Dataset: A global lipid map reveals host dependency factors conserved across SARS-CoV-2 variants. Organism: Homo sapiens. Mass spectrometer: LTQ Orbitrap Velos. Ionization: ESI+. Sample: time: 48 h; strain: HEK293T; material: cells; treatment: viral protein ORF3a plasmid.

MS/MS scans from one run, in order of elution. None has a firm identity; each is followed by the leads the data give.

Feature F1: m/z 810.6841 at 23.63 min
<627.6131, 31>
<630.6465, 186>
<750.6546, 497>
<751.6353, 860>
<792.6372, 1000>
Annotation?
Best ion formula, uncertain: C48H92NO8+. This scan alone may not settle the call.

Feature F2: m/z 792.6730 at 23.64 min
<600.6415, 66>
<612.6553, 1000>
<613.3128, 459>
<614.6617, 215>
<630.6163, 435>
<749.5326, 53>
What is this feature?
The ion is C48H90NO7+. This scan alone may not settle the call.

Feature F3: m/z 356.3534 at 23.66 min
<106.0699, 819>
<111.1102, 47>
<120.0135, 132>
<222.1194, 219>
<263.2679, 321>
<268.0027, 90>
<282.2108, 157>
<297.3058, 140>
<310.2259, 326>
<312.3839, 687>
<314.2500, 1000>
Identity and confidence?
Best ion formula, uncertain: C22H46NO2+. Much of the strong signal is not assigned to this ion.

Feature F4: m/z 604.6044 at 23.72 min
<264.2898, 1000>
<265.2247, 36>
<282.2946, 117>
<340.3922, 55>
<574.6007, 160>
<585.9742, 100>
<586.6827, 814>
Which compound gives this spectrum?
Best ion formula, uncertain: C40H78NO2+. This scan alone may not settle the call. Much of the strong signal is not assigned to this ion.

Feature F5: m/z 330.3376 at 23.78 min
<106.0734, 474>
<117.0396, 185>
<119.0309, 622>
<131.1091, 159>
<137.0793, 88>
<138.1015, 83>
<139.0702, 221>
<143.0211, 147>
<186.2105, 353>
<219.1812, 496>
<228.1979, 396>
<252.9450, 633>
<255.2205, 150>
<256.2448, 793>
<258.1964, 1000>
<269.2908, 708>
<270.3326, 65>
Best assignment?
Best ion formula, uncertain: C20H44NO2+. Much of the strong signal is not assigned to this ion.

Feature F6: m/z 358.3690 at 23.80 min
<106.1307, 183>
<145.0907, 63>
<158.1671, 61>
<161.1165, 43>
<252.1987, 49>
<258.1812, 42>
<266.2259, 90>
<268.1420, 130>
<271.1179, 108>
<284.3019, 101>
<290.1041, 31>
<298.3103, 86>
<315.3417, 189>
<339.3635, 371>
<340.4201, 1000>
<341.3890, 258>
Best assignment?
Best ion formula, uncertain: C22H48NO2+.

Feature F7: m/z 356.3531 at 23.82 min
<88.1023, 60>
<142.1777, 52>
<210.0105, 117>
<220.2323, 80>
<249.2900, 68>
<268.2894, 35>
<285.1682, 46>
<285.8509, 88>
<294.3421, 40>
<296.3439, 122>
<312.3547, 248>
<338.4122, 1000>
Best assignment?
The ion is C22H46NO2+. Much of the strong signal is not assigned to this ion.

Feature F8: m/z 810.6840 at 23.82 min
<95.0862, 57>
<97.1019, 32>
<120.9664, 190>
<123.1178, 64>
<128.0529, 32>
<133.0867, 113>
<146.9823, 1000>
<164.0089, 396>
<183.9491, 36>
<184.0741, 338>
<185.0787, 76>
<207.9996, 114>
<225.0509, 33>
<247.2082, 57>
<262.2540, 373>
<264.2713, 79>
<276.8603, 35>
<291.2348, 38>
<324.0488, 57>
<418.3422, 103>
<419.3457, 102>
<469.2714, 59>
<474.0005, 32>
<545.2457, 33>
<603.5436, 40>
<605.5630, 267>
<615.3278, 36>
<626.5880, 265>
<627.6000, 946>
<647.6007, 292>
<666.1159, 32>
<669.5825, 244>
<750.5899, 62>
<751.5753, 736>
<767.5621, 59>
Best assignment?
Fragments with one fitting formula: 133.0867 C6H13O3+, 95.0862 C7H11+.

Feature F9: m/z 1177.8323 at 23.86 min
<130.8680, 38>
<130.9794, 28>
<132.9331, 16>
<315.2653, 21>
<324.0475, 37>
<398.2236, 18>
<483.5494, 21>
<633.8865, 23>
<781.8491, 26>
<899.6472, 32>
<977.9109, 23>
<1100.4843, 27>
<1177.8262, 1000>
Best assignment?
Best ion formula, uncertain: C62H117N2O18+. Another ion of the same compound would help confirm this.

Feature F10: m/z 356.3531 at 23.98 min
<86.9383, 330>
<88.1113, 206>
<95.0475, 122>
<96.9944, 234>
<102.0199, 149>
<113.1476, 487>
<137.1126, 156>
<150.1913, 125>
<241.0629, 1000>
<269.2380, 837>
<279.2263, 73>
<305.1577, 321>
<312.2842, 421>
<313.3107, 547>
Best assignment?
The ion is C22H46NO2+. Much of the strong signal is not assigned to this ion.

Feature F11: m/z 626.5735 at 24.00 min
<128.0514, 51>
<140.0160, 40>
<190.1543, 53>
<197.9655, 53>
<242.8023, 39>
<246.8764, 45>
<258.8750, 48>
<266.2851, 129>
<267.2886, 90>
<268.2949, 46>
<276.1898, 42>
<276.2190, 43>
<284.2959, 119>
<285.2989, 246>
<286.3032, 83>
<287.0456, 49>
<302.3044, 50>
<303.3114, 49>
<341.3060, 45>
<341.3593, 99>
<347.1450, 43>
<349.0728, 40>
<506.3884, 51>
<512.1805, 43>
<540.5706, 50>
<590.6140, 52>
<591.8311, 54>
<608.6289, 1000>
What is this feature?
Best ion formula, uncertain: C38H76NO5+. Much of the strong signal is not assigned to this ion.

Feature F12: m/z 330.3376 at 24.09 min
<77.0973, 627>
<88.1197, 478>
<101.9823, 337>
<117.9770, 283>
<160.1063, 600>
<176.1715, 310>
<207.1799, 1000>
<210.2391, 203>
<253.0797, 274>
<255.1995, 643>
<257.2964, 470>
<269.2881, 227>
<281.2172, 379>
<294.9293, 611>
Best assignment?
Best ion formula, uncertain: C20H44NO2+. Much of the strong signal is not assigned to this ion.

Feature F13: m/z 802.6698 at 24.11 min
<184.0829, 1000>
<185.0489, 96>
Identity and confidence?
The ion is C46H93NO7P+. This scan alone may not settle the call.

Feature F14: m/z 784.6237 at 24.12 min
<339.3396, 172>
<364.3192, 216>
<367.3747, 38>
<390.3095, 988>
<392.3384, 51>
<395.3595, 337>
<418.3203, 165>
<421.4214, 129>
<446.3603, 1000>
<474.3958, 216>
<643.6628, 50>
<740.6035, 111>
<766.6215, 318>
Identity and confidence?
Best ion formula, uncertain: C45H87NO7P+. This scan alone may not settle the call.

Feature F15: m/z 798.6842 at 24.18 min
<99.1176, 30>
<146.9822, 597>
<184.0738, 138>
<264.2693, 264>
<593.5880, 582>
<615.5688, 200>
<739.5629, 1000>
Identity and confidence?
Best ion formula, uncertain: C47H92NO8+. This scan alone may not settle the call.

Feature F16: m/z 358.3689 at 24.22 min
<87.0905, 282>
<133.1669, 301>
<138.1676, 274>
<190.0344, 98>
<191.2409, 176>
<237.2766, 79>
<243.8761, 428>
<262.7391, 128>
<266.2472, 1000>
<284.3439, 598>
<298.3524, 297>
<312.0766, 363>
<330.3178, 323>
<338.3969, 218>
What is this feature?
Best ion formula, uncertain: C22H48NO2+.
